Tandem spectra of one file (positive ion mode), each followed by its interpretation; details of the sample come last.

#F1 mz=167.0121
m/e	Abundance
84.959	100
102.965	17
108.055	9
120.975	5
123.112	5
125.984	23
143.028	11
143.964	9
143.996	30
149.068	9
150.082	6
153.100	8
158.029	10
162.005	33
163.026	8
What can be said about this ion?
Probably not a sample metabolite as such: calcium adduct ion, CaC5H7N2O2+. This scan alone may not settle the call. Confidence 0.83. Elutes at 7.0 min.

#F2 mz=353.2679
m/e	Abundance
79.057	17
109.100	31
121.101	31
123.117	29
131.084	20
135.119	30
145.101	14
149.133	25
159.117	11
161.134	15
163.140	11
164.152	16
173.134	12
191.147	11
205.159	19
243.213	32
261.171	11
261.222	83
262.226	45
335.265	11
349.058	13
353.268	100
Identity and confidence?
Fragment formulas: 261.222 C18H29O+, 205.159 C14H21O+, 149.133 C11H17+, 123.117 C9H15+, 121.101 C9H13+, 109.100 C8H13+. Ion C21H37O4+, likely [M+H]+ of C21H36O4; structure open. Elutes at 7.0 min.

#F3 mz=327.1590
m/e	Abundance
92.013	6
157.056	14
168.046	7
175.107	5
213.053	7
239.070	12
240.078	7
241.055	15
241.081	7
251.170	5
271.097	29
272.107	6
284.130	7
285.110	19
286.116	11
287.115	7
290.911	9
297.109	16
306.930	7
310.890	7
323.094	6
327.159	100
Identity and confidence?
Assigned ions: 285.110 C17H17O4+, 271.097 C16H15O4+, 239.070 C15H11O3+, 213.053 C13H9O3+. Composition C20H23O4+; not identified further. Elutes at 7.1 min.

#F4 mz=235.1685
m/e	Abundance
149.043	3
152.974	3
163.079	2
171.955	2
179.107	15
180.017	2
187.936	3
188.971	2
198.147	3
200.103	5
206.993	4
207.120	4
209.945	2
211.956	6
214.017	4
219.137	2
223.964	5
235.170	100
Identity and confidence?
Best ion formula, uncertain: C15H23O2+. This scan alone may not settle the call. Elutes at 7.1 min.

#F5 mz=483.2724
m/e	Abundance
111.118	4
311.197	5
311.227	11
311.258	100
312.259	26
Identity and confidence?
Tentatively the lipid LPG 16:1 (C22H43O9P, [M+H]+). Another ion of the same compound would help confirm this. Confidence 0.53. Elutes at 7.1 min.

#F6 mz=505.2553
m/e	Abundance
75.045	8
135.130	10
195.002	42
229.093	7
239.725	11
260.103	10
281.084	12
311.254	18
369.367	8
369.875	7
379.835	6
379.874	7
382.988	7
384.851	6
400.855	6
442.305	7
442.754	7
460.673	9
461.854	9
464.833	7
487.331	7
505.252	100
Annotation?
Best ion formula, uncertain: C22H43NaO9P+. This scan alone may not settle the call. Elutes at 7.1 min.

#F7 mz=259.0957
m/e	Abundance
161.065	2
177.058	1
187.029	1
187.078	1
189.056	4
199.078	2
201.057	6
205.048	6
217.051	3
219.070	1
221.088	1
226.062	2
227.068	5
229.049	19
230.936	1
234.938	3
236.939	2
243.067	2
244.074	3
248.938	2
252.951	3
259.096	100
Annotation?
Composition C15H15O4+; not identified further. This scan alone may not settle the call. Confidence 0.98. Elutes at 7.2 min.
Chance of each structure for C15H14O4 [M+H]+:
  Xanthoxyletin, COc1c2c(cc3oc(=O)ccc13)OC(C)(C)C=C2 (0.07)
  Alloxanthoxyletin, COc1cc2oc(=O)ccc2c2c1C=CC(C)(C)O2 (0.07)
  6-methoxy-8,8-dimethyl-2H,8H-pyrano[3,2-g]chromen-2-one, COC1=CC(C)(C)Oc2cc3oc(=O)ccc3cc21 (0.06)
  other (0.80)

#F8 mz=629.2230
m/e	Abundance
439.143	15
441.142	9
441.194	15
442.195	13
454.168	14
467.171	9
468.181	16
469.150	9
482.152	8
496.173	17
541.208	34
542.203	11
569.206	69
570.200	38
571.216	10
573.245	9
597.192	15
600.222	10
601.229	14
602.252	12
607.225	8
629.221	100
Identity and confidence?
Best ion formula, uncertain: C30H38NaO13+. This scan alone may not settle the call. Confidence 0.79. Elutes at 7.2 min.

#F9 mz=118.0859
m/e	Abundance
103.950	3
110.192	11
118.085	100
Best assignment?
Best ion formula, uncertain: C5H12NO2+. This scan alone may not settle the call. Elutes at 7.2 min.

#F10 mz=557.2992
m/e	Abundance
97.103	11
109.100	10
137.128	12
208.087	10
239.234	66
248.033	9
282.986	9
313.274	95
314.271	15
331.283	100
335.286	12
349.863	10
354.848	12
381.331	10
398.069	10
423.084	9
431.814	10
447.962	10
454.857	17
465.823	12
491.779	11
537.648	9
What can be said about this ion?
Peaks explained: 331.283 C19H39O4+, 313.274 C19H37O3+. Probably SQMG 16:0, C25H48O11S, as [M+H]+. Confidence 0.75. Elutes at 7.3 min.

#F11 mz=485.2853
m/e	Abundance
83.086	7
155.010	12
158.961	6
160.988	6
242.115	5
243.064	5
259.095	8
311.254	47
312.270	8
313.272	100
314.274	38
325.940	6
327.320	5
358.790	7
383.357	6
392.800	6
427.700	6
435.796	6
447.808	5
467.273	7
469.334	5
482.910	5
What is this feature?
Fragment formulas: 467.273 C22H44O8P+, 313.272 C19H37O3+, 155.010 C3H8O5P+. Tentatively the lipid LPG 16:0 (C22H45O9P, [M+H]+). Confidence 0.68. Elutes at 7.4 min.

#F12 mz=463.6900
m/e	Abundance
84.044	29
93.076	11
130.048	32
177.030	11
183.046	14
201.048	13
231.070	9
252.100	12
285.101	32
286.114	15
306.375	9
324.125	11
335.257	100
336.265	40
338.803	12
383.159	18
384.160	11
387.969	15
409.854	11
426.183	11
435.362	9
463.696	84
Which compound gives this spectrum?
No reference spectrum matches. Formula: undetermined. By mass alone: 84.044 C4H6NO+. Commonly read as 84.044 (glutamate or glutamine fragment), though other structures fit. Elutes at 7.4 min.

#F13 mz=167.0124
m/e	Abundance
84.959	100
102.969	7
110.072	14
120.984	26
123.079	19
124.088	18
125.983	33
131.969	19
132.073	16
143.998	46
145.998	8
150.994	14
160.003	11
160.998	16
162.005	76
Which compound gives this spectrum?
Probably not a sample metabolite as such: calcium adduct ion, CaC5H7N2O2+. Confidence 0.86. Elutes at 7.5 min.

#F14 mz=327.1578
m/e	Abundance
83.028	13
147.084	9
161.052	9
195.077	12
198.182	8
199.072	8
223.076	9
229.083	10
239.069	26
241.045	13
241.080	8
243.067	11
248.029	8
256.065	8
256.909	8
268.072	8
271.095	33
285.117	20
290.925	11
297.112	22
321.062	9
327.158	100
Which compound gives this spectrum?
Fragment formulas: 297.112 C18H17O4+, 271.095 C16H15O4+, 243.067 C14H11O4+, 239.069 C15H11O3+. Best ion formula, uncertain: C20H23O4+. Elutes at 7.7 min.

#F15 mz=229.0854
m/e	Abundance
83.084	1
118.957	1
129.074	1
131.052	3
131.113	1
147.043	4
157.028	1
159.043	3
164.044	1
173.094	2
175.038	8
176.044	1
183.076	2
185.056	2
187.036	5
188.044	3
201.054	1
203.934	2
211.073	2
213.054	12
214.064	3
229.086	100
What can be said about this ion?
Composition C14H13O3+; not identified further. This scan alone may not settle the call. Elutes at 7.7 min.

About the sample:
Organism or sample type: Citrus sinensis
Instrument: maXis 4G
Preparation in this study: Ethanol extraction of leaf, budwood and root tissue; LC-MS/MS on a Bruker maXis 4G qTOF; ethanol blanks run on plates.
Material: Leaf
Extract: ethanol
Disease rating: 5
Setting: orchard grove
Genotype: rootstock Swingle
Strain: Valencia scion
Health: Sick
Study: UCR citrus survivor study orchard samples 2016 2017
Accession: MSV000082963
